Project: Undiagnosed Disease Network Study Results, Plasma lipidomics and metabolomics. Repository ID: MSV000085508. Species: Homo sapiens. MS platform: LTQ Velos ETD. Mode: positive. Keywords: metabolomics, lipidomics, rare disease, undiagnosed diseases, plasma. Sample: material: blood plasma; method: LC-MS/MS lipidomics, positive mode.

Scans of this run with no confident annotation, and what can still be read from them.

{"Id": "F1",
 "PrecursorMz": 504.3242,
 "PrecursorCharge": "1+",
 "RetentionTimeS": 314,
 "ms2": [[97.0646, 30, "C6H9O+"], [99.0441, 33], [101.0599, 17], [111.0442, 11], [113.0600, 24], [115.0753, 20], [123.0804, 22, "C8H11O+"], [133.0867, 22], [137.0598, 10], [169.0856, 12], [375.1728, 100, "C21H28O4P+ loss of C8H19N"], [392.1055, 9], [431.2370, 43, "C25H36O4P+ loss of C4H11N"], [487.2955, 14]]}
Assignment: Ion formula probably C29H47NO4P+. Another ion of the same compound would help confirm this.

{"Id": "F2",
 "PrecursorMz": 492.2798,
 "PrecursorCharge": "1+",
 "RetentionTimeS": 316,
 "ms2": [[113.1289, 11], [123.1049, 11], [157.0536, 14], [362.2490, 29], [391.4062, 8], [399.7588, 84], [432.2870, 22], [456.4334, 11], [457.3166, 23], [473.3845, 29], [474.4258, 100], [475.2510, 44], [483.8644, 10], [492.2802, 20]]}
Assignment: Ion formula probably C23H42NO10+. A better scan would help confirm this. Some main peaks are unassigned, so the spectrum may be mixed.

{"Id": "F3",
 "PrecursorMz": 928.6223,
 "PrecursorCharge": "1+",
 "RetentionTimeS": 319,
 "ms2": [[117.0913, 6, "C6H13O2+"], [121.0650, 24, "C8H9O+"], [131.0706, 12, "C6H11O3+"], [133.0863, 100, "C6H13O3+"], [147.0808, 25, "C10H11O+"], [149.0964, 10, "C10H13O+"], [165.0914, 21, "C10H13O2+"], [175.0971, 9, "C8H15O4+"], [177.1126, 21, "C8H17O4+"], [191.1071, 5, "C12H15O2+"], [209.1178, 6, "C12H17O3+"], [233.1906, 83, "C16H25O+"], [259.2063, 10, "C18H27O+"], [277.2169, 90, "C18H29O2+"]]}
Assignment: [M+NH4]+ of C46H86O17; a weak lead is CCCCCCCCc1ccc(OCCOCCOCCOCCOCCOCCOCCOCCOCCOCCOCCOCCOCCOCCOCCOCCO)cc1 or something close to it.
Chance of each structure for C46H86O17 [M+NH4]+: CC(C)(C)CC(C)(C)c1ccc(OCCOCCOCCOCCOCCOCCOCCOCCOCCOCCOCCOCCOCCOCCOCCOCCO)cc1, p=0.27 | CCCCCCCCc1ccc(OCCOCCOCCOCCOCCOCCOCCOCCOCCOCCOCCOCCOCCOCCOCCOCCO)cc1, p=0.13 | none of these, p=0.60

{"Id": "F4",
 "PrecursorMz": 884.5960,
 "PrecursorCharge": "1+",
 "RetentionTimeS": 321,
 "ms2": [[117.0912, 5, "C6H13O2+"], [121.0649, 21, "C8H9O+"], [131.0706, 12, "C6H11O3+"], [133.0862, 100, "C6H13O3+"], [147.0807, 23, "C10H11O+"], [149.0964, 10, "C10H13O+"], [165.0914, 21, "C10H13O2+"], [175.0969, 8, "C8H15O4+"], [177.1125, 22, "C8H17O4+"], [191.1071, 6, "C12H15O2+"], [209.1176, 6, "C12H17O3+"], [233.1905, 76, "C16H25O+"], [259.2061, 10, "C18H27O+"], [277.2168, 89, "C18H29O2+"]]}
Assignment: Ion C44H86NO16+, likely [M+NH4]+ of C44H82O16; structure open.
Chance of each structure for C44H82O16 [M+NH4]+: CC(C)(C)CC(C)(C)c1ccc(OCCOCCOCCOCCOCCOCCOCCOCCOCCOCCOCCOCCOCCOCCOCCO)cc1, p=0.42 | CCCCCCCCc1ccc(OCCOCCOCCOCCOCCOCCOCCOCCOCCOCCOCCOCCOCCOCCOCCO)cc1, p=0.12 | none of these, p=0.46

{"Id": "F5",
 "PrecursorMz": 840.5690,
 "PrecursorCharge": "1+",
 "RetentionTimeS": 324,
 "ms2": [[121.0650, 22, "C8H9O+"], [131.0706, 11, "C6H11O3+"], [133.0863, 100, "C6H13O3+"], [147.0807, 21, "C10H11O+"], [149.0964, 9, "C10H13O+"], [163.1122, 5, "C11H15O+"], [165.0914, 20, "C10H13O2+"], [175.0969, 6, "C8H15O4+"], [177.1126, 22, "C8H17O4+"], [191.1071, 7, "C12H15O2+"], [209.1177, 7, "C12H17O3+"], [233.1905, 76, "C16H25O+"], [259.2062, 10, "C18H27O+"], [277.2168, 88, "C18H29O2+"]]}
Assignment: Ion C42H82NO15+, likely [M+NH4]+ of C42H78O15; structure open.
Chance of each structure for C42H78O15 [M+NH4]+: Triton X-100.14, CC(C)(C)CC(C)(C)c1ccc(OCCOCCOCCOCCOCCOCCOCCOCCOCCOCCOCCOCCOCCOCCO)cc1, p=0.45 | CCCCCCCCc1ccc(OCCOCCOCCOCCOCCOCCOCCOCCOCCOCCOCCOCCOCCOCCO)cc1, p=0.15 | none of these, p=0.40

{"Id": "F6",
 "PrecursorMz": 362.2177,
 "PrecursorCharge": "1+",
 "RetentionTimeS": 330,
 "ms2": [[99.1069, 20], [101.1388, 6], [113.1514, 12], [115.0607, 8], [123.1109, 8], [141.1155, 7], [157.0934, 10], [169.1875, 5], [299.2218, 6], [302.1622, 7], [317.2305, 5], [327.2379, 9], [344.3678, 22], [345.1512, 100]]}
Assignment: Ion formula C17H32NO7+; adduct and structure open. A better scan would help confirm this. Some main peaks are unassigned, so the spectrum may be mixed.

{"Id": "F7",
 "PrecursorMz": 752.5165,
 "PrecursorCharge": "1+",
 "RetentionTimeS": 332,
 "ms2": [[121.0650, 19, "C8H9O+"], [131.0706, 10, "C6H11O3+"], [133.0863, 100, "C6H13O3+"], [147.0808, 18, "C10H11O+"], [149.0964, 8, "C10H13O+"], [165.0914, 22, "C10H13O2+"], [175.0969, 6, "C8H15O4+"], [177.1125, 24, "C8H17O4+"], [191.1071, 7, "C12H15O2+"], [209.1177, 7, "C12H17O3+"], [233.1905, 61, "C16H25O+"], [259.2061, 9, "C18H27O+"], [277.2168, 91, "C18H29O2+"], [321.2434, 6, "C20H33O3+"]]}
Assignment: [M+NH4]+ of C38H70O13; a weak lead is CC(C)(C)CC(C)(C)c1ccc(OCCOCCOCCOCCOCCOCCOCCOCCOCCOCCOCCOCCO)cc1 or something close to it.
Chance of each structure for C38H70O13 [M+NH4]+: CC(C)(C)CC(C)(C)c1ccc(OCCOCCOCCOCCOCCOCCOCCOCCOCCOCCOCCOCCO)cc1, p=0.42 | CCCCCCCCc1ccc(OCCOCCOCCOCCOCCOCCOCCOCCOCCOCCOCCOCCO)cc1, p=0.17 | none of these, p=0.41

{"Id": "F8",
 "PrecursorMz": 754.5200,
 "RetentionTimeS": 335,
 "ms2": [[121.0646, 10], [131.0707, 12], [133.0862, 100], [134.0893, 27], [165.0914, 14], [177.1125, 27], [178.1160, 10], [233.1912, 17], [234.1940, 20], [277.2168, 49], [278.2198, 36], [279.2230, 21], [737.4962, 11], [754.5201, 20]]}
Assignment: Losses from the precursor: NH3 to 737.4962. Fragments with one fitting formula: 133.0862 C6H13O3+, 131.0707 C6H11O3+. Often a marker: 133.0862 (polyethylene glycol unit); isomers are possible. Formula: undetermined. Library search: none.

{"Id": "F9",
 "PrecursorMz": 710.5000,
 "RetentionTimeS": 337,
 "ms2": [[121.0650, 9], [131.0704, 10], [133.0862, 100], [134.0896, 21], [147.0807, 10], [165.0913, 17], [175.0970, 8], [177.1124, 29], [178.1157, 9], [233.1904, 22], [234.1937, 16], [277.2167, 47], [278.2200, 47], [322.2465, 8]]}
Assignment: Fragments with one fitting formula: 133.0862 C6H13O3+, 131.0704 C6H11O3+, 121.0650 C8H9O+. Often a marker: 133.0862 (polyethylene glycol unit); isomers are possible. Formula: undetermined. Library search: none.

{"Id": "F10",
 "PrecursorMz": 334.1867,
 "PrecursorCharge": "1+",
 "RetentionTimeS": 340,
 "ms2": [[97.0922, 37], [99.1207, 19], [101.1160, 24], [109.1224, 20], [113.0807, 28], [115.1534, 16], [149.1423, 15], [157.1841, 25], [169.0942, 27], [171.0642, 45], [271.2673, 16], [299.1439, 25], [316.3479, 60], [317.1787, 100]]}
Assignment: Ion formula C15H28NO7+; adduct and structure open. A better scan would help confirm this. Some main peaks are unassigned, so the spectrum may be mixed.

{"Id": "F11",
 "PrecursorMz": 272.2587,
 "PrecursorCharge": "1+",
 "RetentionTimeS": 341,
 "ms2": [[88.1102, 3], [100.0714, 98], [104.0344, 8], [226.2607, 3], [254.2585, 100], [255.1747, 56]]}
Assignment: Ion formula C16H34NO2+; adduct and structure open. Some main peaks are unassigned, so the spectrum may be mixed.

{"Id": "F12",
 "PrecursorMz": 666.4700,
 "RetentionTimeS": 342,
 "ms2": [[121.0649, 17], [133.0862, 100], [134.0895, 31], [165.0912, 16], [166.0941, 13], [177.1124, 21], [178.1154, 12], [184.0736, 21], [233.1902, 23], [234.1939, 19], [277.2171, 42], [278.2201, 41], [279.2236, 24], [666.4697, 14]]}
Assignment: Ion C34H66NO11+, likely [M+NH4]+ of C34H62O11; structure open. The selected precursor is its M+2 isotope peak.

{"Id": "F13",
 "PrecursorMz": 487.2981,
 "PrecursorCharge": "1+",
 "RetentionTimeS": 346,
 "ms2": [[319.1099, 18, "C17H20O4P+ loss of C12H24"], [375.1725, 100, "C21H28O4P+ loss of C8H16"], [431.2353, 15, "C25H36O4P+ loss of C4H8"]]}
Assignment: Tentatively CC(C)(C)c1cc2c(c(C(C)(C)C)c1)OP(=O)(O)Oc1c(cc(C(C)(C)C)cc1C(C)(C)C)C2 (C29H43O4P, [M+H]+). Likely class: Organic phosphoric acids and derivatives.
Chance of each structure for C29H43O4P [M+H]+: CC(C)(C)c1cc2c(c(C(C)(C)C)c1)OP(=O)(O)Oc1c(cc(C(C)(C)C)cc1C(C)(C)C)C2, p=0.54 | CC(C)(C)c1ccc2c(C(C)(C)C)c1Cc1c(C(C)(C)C)ccc(c1C(C)(C)C)OP(=O)(O)O2, p=0.04 | COP1(=O)Oc2c(cc(C(C)(C)C)cc2C(C)(C)C)-c2cc(C(C)(C)C)cc(C(C)(C)C)c2O1, p=0.04 | CC(C)(C)c1cc2c(c(C(C)(C)C)c1)Cc1c(cc(C(C)(C)C)cc1C(C)(C)C)OP(=O)(O)O2, p=0.04 | none of these, p=0.34

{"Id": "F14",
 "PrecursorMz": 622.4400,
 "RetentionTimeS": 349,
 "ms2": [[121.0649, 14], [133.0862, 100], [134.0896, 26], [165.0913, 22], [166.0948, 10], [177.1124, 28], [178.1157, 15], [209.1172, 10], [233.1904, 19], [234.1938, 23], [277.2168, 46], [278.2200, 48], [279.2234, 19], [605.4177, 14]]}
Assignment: Fragments with one fitting formula: 133.0862 C6H13O3+, 121.0649 C8H9O+. Often a marker: 133.0862 (polyethylene glycol unit); isomers are possible. Formula: undetermined. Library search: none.

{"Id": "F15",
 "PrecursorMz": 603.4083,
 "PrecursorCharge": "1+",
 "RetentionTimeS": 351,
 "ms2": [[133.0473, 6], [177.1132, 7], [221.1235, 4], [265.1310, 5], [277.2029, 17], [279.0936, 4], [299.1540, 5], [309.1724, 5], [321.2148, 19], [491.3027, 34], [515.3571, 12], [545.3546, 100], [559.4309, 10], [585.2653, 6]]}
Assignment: Formula: undetermined. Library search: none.
